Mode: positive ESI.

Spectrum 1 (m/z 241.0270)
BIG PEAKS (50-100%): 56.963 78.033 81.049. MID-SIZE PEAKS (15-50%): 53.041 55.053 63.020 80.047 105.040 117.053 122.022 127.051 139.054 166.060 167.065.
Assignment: By mass alone: 55.053 C4H7+. Formula: undetermined. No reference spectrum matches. Retention time: 21 s.

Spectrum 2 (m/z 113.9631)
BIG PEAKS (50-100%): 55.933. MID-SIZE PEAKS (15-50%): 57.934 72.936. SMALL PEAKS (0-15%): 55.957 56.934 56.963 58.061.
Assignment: Likely inorganic or metal-containing ion. Estimated probability 0.80. Retention time: 26 s.

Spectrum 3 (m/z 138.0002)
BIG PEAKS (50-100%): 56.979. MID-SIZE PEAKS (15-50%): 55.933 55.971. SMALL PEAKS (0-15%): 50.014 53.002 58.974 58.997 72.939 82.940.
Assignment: Ion formula probably C6H4NOS+. Estimated probability 0.78. Retention time: 43 s.
Fragment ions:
  m/z 53.002 C3HO+ (C3H3NS lost)
  m/z 56.979 C2HS+ (C4H3NO lost)
Structure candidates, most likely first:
  2-ethynyl-1,3-thiazole-4-carbaldehyde, C#Cc1nc(C=O)cs1 as [M+H]+, p=0.12
  2-ethenyl-1,3-thiazole-4-carboxylic acid, C=Cc1nc(C(=O)O)cs1 as [M+H-H2O]+, p=0.11
  not listed, p=0.77

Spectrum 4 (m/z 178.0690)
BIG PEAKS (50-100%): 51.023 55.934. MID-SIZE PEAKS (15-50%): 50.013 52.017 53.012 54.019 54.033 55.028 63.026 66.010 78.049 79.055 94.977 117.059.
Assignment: By mass alone: 55.028 C2H3N2+, 54.033 C3H4N+, 53.012 C2HN2+, 52.017 C3H2N+. Formula: undetermined. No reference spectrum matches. Retention time: 46 s.

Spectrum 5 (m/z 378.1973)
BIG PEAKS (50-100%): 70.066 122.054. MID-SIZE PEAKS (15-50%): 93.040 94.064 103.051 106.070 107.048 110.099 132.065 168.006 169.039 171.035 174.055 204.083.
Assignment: By mass alone: 132.065 C5H10NO3+, 70.066 C4H8N+. Commonly read as 70.066 (proline immonium), though other structures fit. Formula: undetermined. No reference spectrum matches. Retention time: 79 s.

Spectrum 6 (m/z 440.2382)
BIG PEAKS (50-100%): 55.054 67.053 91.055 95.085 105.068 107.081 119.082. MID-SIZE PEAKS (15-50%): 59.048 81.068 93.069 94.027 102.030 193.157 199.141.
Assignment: By mass alone: 59.048 C3H7O+, 55.054 C4H7+. Formula: undetermined. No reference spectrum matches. Retention time: 105 s.

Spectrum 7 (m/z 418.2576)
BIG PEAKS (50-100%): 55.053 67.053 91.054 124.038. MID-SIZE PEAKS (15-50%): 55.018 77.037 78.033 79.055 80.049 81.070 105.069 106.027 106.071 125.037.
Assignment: By mass alone: 80.049 C5H6N+, 79.055 C6H7+, 55.053 C4H7+, 55.018 C3H3O+. Formula: undetermined. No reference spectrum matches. Retention time: 106 s.

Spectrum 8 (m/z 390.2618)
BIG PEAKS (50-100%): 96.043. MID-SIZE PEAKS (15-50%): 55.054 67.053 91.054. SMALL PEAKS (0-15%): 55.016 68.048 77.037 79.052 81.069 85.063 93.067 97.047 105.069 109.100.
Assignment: Ion formula probably C23H36NO4+. Estimated probability 0.62. Retention time: 107 s.
Fragment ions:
  m/z 55.016 C3H3O+
  m/z 55.054 C4H7+
  m/z 67.053 C5H7+
  m/z 68.048 C4H6N+
  m/z 77.037 C6H5+
  m/z 79.052 C6H7+
  m/z 81.069 C6H9+
  m/z 85.063 C5H9O+
  m/z 91.054 C7H7+
  m/z 96.043 C5H6NO+
  m/z 105.069 C8H9+
  m/z 109.100 C8H13+

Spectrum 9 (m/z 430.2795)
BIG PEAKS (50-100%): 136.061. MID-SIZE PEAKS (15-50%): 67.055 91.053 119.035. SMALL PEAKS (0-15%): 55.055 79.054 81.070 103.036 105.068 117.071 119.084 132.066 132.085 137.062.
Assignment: By mass alone: 67.055 C5H7+, 55.055 C4H7+. Formula: undetermined. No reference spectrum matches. Retention time: 107 s.

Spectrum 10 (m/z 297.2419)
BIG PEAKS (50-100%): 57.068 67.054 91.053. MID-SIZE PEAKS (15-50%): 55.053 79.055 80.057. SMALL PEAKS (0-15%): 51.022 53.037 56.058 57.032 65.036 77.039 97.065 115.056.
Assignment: C18H33O3+; most likely C18H32O3 as [M+H]+. No structure assigned. Estimated probability 0.70. Retention time: 153 s.
Fragment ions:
  m/z 51.022 C4H3+
  m/z 53.037 C4H5+
  m/z 55.053 C4H7+
  m/z 57.032 C3H5O+
  m/z 57.068 C4H9+
  m/z 67.054 C5H7+
  m/z 77.039 C6H5+
  m/z 79.055 C6H7+
  m/z 91.053 C7H7+
  m/z 97.065 C6H9O+

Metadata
Organism or sample type: Antarctic bacteria
MS platform: Agilent QTOF
Study: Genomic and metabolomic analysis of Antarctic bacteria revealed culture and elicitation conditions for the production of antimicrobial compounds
